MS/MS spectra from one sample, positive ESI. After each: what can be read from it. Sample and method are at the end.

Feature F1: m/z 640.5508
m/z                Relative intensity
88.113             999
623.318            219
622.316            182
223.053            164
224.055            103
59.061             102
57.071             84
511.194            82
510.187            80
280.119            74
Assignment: Fragments with one fitting formula: 88.113 C5H14N+, 59.061 C2H7N2+, 57.071 C4H9+. Formula: undetermined. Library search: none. Eluted at 6.8 min.

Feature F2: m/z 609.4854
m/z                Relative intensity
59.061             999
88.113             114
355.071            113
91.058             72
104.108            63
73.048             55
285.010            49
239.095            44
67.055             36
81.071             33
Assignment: Fragments with one fitting formula: 104.108 C5H14NO+, 88.113 C5H14N+, 59.061 C2H7N2+. Formula: undetermined. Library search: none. Eluted at 5.6 min.

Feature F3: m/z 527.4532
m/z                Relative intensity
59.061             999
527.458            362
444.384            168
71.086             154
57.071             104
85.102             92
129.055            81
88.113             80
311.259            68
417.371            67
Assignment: Formula candidates: C29H59N4O4+, score 0.74. The first would be C29H58N4O4 as [M+H]+. Under C29H59N4O4+: fragment formulas: 417.371 C23H49N2O4+, 311.259 C19H35O3+, 129.055 C6H9O3+, 88.113 C5H14N+, 85.102 C6H13+, 71.086 C5H11+, 59.061 C2H7N2+, 57.071 C4H9+. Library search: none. Eluted at 6.0 min.

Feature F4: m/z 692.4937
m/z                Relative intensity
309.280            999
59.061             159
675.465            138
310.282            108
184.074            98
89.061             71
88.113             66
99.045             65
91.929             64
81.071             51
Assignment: Ion formula probably C36H70NO11+. Eluted at 5.1 min.
Peak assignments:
309.280 C20H37O2+
99.045 C5H7O2+
89.061 C4H9O2+
81.071 C6H9+

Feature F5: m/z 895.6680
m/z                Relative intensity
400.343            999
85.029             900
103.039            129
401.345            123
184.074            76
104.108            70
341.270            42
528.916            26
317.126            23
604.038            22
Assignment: Fragments with one fitting formula: 104.108 C5H14NO+, 103.039 C4H7O3+, 85.029 C4H5O2+. Formula: undetermined. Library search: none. Eluted at 3.9 min.

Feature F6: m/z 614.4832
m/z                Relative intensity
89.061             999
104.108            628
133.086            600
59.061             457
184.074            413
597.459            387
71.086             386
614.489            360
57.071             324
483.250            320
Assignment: Precursor loses NH3 to 597.459. Fragments with one fitting formula: 104.108 C5H14NO+, 89.061 C4H9O2+, 71.086 C5H11+, 59.061 C2H7N2+, 57.071 C4H9+. Formula: undetermined. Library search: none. Eluted at 3.7 min.

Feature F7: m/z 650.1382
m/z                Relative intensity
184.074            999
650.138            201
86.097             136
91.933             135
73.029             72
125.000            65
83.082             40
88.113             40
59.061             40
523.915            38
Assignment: Fragments with one fitting formula: 86.097 C5H12N+, 73.029 C3H5O2+. Formula: undetermined. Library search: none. Eluted at 4.4 min.

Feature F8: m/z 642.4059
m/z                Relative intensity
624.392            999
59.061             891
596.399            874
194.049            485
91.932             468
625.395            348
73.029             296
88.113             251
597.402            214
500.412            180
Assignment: Fragments with one fitting formula: 88.113 C5H14N+, 73.029 C3H5O2+, 59.061 C2H7N2+. Formula: undetermined. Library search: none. Eluted at 6.0 min.

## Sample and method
Organism: Homo sapiens
Acquired on: Q-Exactive
Preparation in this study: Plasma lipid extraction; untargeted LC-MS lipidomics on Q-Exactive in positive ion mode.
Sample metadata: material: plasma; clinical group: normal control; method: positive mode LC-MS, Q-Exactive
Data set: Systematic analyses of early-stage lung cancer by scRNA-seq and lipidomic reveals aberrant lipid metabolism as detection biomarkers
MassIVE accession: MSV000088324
